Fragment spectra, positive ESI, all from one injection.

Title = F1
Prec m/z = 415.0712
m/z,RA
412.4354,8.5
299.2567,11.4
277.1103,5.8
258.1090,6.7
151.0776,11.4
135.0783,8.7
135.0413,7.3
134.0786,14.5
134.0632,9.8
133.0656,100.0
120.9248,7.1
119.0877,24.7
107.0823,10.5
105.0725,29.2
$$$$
[M+H]+ of C23H20Cl2OS; best candidate, uncertain: Cc1ccc(C(=O)CC(Sc2ccc(Cl)cc2)c2ccc(Cl)cc2)cc1C. This scan alone may not settle the call. Estimated probability 0.50. It comes off at 345 s.
Structure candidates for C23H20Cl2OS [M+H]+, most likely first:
  50% Cc1ccc(C(=O)CC(Sc2ccc(Cl)cc2)c2ccc(Cl)cc2)cc1C
  50% not listed
Assigned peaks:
  m/z 105.0725 C5H13S+
  m/z 133.0656 C9H9O+

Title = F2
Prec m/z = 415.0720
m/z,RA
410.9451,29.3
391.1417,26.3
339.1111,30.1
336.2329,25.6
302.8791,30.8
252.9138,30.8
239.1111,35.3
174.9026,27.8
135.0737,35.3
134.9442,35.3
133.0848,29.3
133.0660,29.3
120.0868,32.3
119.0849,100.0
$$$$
Ion formula probably C23H21Cl2OS+. This scan alone may not settle the call. Much of the strong signal is not assigned to this ion. It comes off at 341 s.

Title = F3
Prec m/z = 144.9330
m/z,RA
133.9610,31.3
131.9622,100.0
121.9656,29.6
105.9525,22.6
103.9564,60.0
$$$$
Reads as inorganic or metal-containing ion. Estimated probability 0.80. It comes off at 468 s.

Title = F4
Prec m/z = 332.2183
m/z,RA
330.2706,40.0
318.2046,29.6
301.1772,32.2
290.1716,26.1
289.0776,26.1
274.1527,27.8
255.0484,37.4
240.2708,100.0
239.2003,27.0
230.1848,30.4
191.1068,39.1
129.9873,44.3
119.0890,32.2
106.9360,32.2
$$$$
Precursor loses CH5N to 301.1772, C3H6 to 290.1716. It comes off at 524 s.

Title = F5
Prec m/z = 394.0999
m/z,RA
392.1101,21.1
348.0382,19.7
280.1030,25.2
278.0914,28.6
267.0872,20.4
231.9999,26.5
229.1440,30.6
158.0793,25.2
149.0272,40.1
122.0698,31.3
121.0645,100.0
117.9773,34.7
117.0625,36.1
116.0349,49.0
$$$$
Formula candidates: C15H19F3N3O4S+ 0.46. It comes off at 278 s.

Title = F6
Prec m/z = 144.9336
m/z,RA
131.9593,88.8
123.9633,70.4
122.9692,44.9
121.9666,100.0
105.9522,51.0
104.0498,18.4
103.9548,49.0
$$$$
Reads as inorganic or metal-containing ion. Estimated probability 0.80. It comes off at 484 s.

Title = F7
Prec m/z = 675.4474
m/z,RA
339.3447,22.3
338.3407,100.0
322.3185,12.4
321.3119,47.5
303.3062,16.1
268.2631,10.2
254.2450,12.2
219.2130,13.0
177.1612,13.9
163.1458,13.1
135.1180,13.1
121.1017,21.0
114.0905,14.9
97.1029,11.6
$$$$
By mass alone: 135.1180 C10H15+, 97.1029 C7H13+. It comes off at 497 s.

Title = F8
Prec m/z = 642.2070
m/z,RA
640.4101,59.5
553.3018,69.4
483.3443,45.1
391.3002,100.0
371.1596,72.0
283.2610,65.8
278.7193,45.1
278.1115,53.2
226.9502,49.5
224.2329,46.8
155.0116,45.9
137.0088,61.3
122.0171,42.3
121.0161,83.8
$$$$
Ion formula probably C28H36NO16+. This scan alone may not settle the call. It comes off at 475 s.

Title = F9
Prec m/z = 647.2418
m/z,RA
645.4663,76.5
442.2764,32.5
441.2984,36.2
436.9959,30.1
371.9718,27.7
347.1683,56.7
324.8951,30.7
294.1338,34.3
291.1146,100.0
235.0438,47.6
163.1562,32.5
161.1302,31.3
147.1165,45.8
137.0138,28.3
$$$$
By mass alone: 163.1562 C6H19N4O+. It comes off at 442 s.

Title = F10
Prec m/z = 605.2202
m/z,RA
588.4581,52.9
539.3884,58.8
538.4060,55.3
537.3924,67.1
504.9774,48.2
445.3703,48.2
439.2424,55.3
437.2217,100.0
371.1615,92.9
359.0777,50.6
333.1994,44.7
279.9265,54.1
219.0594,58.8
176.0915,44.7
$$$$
Ion formula probably C28H38NaO13+. It comes off at 380 s.

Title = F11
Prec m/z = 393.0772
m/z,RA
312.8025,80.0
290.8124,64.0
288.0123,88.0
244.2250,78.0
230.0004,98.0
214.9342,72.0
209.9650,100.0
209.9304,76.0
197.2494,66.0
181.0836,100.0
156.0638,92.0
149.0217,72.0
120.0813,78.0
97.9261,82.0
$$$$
Ion formula probably C20H14ClN4O3+. This scan alone may not settle the call. It comes off at 204 s.

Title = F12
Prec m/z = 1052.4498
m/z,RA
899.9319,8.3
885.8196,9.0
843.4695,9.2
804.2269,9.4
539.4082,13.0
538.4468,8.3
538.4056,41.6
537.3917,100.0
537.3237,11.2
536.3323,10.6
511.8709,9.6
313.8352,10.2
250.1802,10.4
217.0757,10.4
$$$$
Ion formula probably C64H63N5NaO8+. Another ion of the same compound would help confirm this. Much of the strong signal is not assigned to this ion. It comes off at 341 s.

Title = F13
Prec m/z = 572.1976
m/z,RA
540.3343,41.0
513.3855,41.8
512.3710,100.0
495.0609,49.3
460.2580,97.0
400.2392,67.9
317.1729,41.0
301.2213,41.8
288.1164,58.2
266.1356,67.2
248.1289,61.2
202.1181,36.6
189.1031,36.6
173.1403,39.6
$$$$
Ion formula probably C25H34NO14+. This scan alone may not settle the call. Much of the strong signal is not assigned to this ion. It comes off at 490 s.

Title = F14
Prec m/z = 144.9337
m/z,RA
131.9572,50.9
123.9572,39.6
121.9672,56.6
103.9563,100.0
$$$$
Reads as inorganic or metal-containing ion. Estimated probability 0.80. It comes off at 467 s.

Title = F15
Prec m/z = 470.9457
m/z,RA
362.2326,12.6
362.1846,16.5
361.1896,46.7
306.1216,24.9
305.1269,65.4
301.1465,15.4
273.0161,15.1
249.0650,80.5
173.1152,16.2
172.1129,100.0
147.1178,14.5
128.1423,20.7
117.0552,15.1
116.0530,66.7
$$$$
By mass alone: 128.1423 C8H18N+. It comes off at 486 s.

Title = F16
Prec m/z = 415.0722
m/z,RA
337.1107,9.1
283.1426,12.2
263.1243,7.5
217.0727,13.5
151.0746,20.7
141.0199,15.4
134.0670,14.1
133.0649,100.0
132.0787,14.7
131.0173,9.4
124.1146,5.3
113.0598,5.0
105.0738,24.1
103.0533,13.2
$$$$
[M+H]+ of C23H20Cl2OS; best candidate, uncertain: Cc1ccc(C(=O)CC(Sc2ccc(Cl)cc2)c2ccc(Cl)cc2)cc1C. This scan alone may not settle the call. Estimated probability 0.50. It comes off at 346 s.
Structure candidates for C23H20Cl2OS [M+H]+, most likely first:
  50% Cc1ccc(C(=O)CC(Sc2ccc(Cl)cc2)c2ccc(Cl)cc2)cc1C
  50% not listed
Assigned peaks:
  m/z 103.0533 C8H7+
  m/z 105.0738 C5H13S+
  m/z 133.0649 C9H9O+

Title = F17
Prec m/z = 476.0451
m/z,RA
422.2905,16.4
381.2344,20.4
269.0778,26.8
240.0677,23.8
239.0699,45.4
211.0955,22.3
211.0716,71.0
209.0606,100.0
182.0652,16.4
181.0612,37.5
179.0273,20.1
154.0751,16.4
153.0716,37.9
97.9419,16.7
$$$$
Formula candidates: C12H20N3O13P2+ 0.18. It comes off at 268 s.

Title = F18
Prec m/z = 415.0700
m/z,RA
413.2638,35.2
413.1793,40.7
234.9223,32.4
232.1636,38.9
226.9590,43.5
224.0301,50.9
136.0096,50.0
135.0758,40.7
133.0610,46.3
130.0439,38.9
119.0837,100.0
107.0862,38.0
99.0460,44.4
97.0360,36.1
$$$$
Ion formula probably C23H21Cl2OS+. This scan alone may not settle the call. Much of the strong signal is not assigned to this ion. It comes off at 339 s.

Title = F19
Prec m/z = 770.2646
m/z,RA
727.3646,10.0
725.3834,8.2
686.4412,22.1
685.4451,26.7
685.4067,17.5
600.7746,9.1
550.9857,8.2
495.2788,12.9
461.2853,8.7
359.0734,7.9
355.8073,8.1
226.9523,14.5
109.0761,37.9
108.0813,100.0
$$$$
No annotation. It comes off at 519 s.

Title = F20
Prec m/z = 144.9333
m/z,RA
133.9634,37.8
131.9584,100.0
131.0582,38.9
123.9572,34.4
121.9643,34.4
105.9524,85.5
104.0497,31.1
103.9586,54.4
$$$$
Reads as inorganic or metal-containing ion. Estimated probability 0.80. It comes off at 466 s.

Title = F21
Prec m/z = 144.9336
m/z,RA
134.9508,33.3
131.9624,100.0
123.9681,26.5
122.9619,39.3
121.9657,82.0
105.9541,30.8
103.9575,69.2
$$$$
Reads as inorganic or metal-containing ion. Estimated probability 0.80. It comes off at 487 s.

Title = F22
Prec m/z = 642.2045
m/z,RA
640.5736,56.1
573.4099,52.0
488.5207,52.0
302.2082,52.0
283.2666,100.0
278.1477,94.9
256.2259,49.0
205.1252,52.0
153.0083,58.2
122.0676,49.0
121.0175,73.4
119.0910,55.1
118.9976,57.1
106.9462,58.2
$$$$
Ion formula probably C28H36NO16+. This scan alone may not settle the call. It comes off at 477 s.

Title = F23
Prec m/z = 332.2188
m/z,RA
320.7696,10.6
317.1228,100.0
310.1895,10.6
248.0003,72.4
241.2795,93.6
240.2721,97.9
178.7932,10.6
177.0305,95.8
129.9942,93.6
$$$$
Ion formula probably C15H30N3O5+. Much of the strong signal is not assigned to this ion. It comes off at 472 s.

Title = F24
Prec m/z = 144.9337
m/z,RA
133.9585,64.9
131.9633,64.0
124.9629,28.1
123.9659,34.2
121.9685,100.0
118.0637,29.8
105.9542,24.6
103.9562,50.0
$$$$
Reads as inorganic or metal-containing ion. Estimated probability 0.80. It comes off at 522 s.

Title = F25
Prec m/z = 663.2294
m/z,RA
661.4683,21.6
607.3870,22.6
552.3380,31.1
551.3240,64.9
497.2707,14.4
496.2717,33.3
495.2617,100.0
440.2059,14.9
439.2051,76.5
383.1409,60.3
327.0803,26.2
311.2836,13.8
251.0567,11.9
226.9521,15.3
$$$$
No annotation. It comes off at 513 s.

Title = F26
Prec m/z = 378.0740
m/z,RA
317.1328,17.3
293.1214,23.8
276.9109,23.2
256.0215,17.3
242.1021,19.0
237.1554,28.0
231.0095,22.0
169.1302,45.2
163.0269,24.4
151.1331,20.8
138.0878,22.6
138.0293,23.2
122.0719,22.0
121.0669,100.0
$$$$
Not annotated. It comes off at 304 s.

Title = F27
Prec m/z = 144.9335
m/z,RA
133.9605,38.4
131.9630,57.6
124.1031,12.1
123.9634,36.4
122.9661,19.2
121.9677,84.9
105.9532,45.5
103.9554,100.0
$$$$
Reads as inorganic or metal-containing ion. Estimated probability 0.80. It comes off at 485 s.

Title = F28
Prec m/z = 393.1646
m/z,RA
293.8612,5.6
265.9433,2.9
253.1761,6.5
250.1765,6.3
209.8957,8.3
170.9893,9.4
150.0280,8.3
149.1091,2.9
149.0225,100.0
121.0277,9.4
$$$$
C19H25N2O7+; most likely C19H24N2O7 as [M+H]+. No structure assigned. Estimated probability 0.74. It comes off at 487 s.
Structure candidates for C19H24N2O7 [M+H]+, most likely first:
  46% O=C(OCCN1CCOCC1)C1CC(O)CN1C(=O)c1ccc2c(c1)OCO2
  54% not listed
Assigned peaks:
  m/z 121.0277 C7H5O2+
  m/z 149.0225 C8H5O3+

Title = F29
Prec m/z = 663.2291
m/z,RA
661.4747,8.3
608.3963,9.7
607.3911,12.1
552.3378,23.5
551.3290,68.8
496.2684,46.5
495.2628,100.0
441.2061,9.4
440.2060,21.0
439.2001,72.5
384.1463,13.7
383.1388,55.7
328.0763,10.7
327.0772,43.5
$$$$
Not annotated. It comes off at 520 s.

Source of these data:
Instrument: maXis
Method: Bruker maXis qTOF, positive ESI, C18 reversed phase LC-MS/MS
Run type: standard
Title: NIH Natural Products Library
